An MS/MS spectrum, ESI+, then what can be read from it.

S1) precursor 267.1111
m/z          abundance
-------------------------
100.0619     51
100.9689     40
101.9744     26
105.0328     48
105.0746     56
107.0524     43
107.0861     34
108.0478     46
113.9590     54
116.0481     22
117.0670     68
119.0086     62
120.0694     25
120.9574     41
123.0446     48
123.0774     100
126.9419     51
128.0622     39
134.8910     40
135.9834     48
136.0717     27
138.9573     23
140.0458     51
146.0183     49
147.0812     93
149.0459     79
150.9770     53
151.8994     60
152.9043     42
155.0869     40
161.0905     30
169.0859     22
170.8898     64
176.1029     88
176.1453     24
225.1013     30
Mass differences fit C2H2O to 225.1013. By mass alone: 123.0446 C7H7O2+, 107.0861 C8H11+. No formula scored well. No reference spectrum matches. Retention time: 171 s.

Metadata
Listed for the study as a whole: rat, mouse
Acquired on: 6530 QTOF/MS
Preparation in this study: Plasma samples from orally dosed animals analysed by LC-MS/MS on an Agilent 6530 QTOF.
Material: plasma
Time: 1 h
Project: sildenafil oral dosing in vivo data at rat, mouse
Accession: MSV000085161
